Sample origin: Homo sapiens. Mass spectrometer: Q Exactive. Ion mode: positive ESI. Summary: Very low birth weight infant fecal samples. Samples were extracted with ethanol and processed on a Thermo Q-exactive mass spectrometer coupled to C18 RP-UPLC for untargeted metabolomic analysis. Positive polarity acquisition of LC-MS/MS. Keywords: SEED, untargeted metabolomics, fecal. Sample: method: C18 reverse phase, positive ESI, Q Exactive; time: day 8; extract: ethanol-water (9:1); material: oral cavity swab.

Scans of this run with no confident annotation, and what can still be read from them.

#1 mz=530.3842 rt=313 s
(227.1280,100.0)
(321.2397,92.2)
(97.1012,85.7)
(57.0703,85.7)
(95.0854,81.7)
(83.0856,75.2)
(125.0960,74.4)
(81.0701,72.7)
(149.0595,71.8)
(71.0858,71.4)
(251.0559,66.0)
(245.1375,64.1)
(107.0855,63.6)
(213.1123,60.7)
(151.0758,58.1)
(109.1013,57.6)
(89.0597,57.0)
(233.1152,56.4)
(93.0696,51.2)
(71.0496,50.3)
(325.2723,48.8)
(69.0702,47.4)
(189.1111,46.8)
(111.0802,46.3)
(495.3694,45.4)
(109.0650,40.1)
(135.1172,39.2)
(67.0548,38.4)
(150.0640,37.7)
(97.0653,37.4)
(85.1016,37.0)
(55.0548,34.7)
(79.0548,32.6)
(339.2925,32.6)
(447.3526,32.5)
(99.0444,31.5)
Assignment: Tentative composition C32H52NO5+. Another ion of the same compound would help confirm this.
Peak assignments: 495.3694 C32H49NO3+• | 339.2925 C24H37N+• | 325.2723 C20H37O3+ | 245.1375 C12H21O5+ | 227.1280 C12H19O4+ | 213.1123 C11H17O4+ | 189.1111 C9H17O4+ | 151.0758 C9H11O2+ | 149.0595 C9H9O2+ | 135.1172 C10H15+ | 111.0802 C7H11O+ | 109.1013 C8H13+ | 109.0650 C7H9O+ | 107.0855 C8H11+ | 99.0444 C5H7O2+ | 97.1012 C7H13+ | 97.0653 C6H9O+ | 95.0854 C7H11+ | 93.0696 C7H9+ | 85.1016 C6H13+ | 83.0856 C6H11+ | 81.0701 C6H9+ | 79.0548 C6H7+ | 71.0858 C5H11+ | 71.0496 C4H7O+ | 69.0702 C5H9+ | 67.0548 C5H7+ | 57.0703 C4H9+ | 55.0548 C4H7+

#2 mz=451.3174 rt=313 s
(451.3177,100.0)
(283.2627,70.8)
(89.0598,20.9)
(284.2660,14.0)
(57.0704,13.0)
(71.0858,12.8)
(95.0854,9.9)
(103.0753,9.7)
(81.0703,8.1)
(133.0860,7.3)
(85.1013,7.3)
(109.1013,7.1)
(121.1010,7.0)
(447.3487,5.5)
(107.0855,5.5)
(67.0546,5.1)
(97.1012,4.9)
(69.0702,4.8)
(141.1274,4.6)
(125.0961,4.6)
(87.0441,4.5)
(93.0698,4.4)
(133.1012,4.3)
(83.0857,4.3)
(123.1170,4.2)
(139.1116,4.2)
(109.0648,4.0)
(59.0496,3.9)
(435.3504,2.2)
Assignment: By mass alone: 123.1170 C9H15+, 109.1013 C8H13+, 107.0855 C8H11+, 97.1012 C7H13+, 95.0854 C7H11+, 93.0698 C7H9+, 89.0598 C4H9O2+, 87.0441 C4H7O2+, 85.1013 C6H13+, 83.0857 C6H11+, 81.0703 C6H9+, 71.0858 C5H11+, 69.0702 C5H9+, 67.0546 C5H7+, 59.0496 C3H7O+, 57.0704 C4H9+. Often a marker: 89.0598 (polyethylene glycol unit); isomers are possible. Formula candidates: C23H48O6P+ (90% of fragment height); C25H43N2O5+ (90% of fragment height). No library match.

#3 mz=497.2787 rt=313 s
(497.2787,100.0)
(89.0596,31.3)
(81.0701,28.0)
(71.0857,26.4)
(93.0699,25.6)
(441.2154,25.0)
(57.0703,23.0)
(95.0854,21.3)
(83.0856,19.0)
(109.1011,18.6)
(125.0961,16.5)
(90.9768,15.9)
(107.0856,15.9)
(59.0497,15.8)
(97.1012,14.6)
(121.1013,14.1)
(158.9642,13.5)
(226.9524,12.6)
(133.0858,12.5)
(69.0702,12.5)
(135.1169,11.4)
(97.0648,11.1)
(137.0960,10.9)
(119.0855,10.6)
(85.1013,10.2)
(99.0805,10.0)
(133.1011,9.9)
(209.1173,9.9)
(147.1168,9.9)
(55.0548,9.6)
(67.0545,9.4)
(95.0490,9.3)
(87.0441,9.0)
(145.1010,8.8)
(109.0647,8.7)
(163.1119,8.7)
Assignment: Ion C28H43NaO4P+, likely [M+Na]+ of C28H43O4P; structure open. Another ion of the same compound would help confirm this.
Peak assignments: 497.2787 C28H43NaO4P+ (precursor) | 441.2154 C24H35NaO4P+ (C4H8 lost) | 163.1119 C11H15O+ | 147.1168 C11H15+ | 145.1010 C11H13+ | 137.0960 C9H13O+ | 135.1169 C10H15+ | 119.0855 C9H11+ | 109.1011 C8H13+ | 109.0647 C7H9O+ | 107.0856 C8H11+ | 99.0805 C6H11O+ | 97.1012 C7H13+ | 97.0648 C6H9O+ | 95.0854 C7H11+ | 95.0490 C6H7O+ | 93.0699 C7H9+ | 85.1013 C6H13+ | 83.0856 C6H11+ | 81.0701 C6H9+ | 71.0857 C5H11+ | 69.0702 C5H9+ | 67.0545 C5H7+ | 59.0497 C3H7O+ | 57.0703 C4H9+ | 55.0548 C4H7+
